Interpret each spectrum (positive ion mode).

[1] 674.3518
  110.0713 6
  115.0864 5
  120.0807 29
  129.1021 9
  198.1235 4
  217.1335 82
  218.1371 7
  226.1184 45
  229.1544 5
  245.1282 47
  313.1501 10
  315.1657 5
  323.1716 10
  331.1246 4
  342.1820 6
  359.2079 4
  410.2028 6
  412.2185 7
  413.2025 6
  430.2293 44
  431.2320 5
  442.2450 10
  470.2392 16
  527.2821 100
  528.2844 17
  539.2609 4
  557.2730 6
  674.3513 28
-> [M+H]+ of C32H47N7O9; probably CC(C)C(NC(=O)C(CO)NC(=O)C(CCC(N)=O)NC(=O)C1CCCN1C(=O)C1CCCN1C(=O)C(N)Cc1ccccc1)C(=O)O or a near isomer. Likely class: Polypeptides. Confidence 0.74. Eluted at 174 s.
Assigned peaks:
  m/z 674.3513 C32H48N7O9+ precursor
  m/z 527.2821 C23H39N6O8+
  m/z 430.2293 C18H32N5O7+
  m/z 413.2025 C18H29N4O7+
  m/z 412.2185 C18H30N5O6+
  m/z 410.2028 C18H28N5O6+
  m/z 342.1820 C19H24N3O3+
  m/z 245.1282 C14H17N2O2+
  m/z 229.1544 C11H21N2O3+
  m/z 226.1184 C10H16N3O3+
  m/z 217.1335 C13H17N2O+
  m/z 198.1235 C9H16N3O2+
  m/z 129.1021 C6H13N2O+
  m/z 120.0807 C8H10N+
  m/z 115.0864 C5H11N2O+
  m/z 110.0713 C5H8N3+
Candidates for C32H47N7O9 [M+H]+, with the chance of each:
  CC(C)C(NC(=O)C(CO)NC(=O)C(CCC(N)=O)NC(=O)C1CCCN1C(=O)C1CCCN1C(=O)C(N)Cc1ccccc1)C(=O)O: 0.74
  not listed: 0.26

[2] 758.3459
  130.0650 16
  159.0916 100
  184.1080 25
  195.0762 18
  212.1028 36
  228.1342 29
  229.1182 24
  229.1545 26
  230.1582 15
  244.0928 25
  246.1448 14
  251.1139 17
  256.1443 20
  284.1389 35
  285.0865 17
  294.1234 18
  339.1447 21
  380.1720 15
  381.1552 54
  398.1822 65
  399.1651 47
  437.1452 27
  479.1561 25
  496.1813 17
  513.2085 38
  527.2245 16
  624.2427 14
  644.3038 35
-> C34H48N9O11+; most likely C34H47N9O11 as [M+H]+. No structure assigned. Confidence 0.88. Eluted at 175 s.
Assigned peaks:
  m/z 644.3038 C30H42N7O9+
  m/z 294.1234 C17H16N3O2+
  m/z 285.0865 C15H13N2O4+
  m/z 284.1389 C16H18N3O2+
  m/z 256.1443 C15H18N3O+
  m/z 244.0928 C9H14N3O5+
  m/z 229.1545 C11H21N2O3+
  m/z 229.1182 C10H17N2O4+
  m/z 228.1342 C10H18N3O3+
  m/z 212.1028 C9H14N3O3+
  m/z 195.0762 C9H11N2O3+
  m/z 184.1080 C8H14N3O2+
  m/z 159.0916 C10H11N2+
  m/z 130.0650 C9H8N+
Candidates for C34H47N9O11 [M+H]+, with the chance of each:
  CC(C)C(NC(=O)C(CCC(N)=O)NC(=O)C(CC(=O)O)NC(=O)C(Cc1c[nH]c2ccccc12)NC(=O)C1CCCN1C(=O)C(N)CC(N)=O)C(=O)O (in silico): 0.10
  not listed: 0.90

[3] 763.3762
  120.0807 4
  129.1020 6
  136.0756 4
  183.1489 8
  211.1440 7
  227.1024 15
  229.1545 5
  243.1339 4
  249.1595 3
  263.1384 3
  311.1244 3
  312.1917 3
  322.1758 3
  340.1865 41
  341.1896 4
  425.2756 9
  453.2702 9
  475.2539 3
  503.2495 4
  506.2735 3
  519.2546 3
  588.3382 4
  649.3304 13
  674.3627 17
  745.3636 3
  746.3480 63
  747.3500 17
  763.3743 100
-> C36H52N8NaO9+; most likely C36H52N8O9 as [M+Na]+. No structure assigned. Confidence 0.76. Eluted at 176 s.
Assigned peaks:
  m/z 763.3743 C36H52N8NaO9+ precursor
  m/z 746.3480 C36H49N7NaO9+ loss of NH3
  m/z 745.3636 C36H50N8NaO8+ loss of H2O
  m/z 263.1384 C14H19N2O3+
  m/z 249.1595 C14H21N2O2+
  m/z 229.1545 C11H21N2O3+
  m/z 211.1440 C11H19N2O2+
  m/z 183.1489 C10H19N2O+
  m/z 136.0756 C8H10NO+
  m/z 129.1020 C6H13N2O+
  m/z 120.0807 C8H10N+

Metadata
Species: Streptomyces sp.
Mass spectrometer: Q Exactive
Sample: material: culture extract; time: 14 days; medium: ISP-2 agar; extract: methanol; method: C18 reversed phase, positive mode DDA, Q Exactive
Project: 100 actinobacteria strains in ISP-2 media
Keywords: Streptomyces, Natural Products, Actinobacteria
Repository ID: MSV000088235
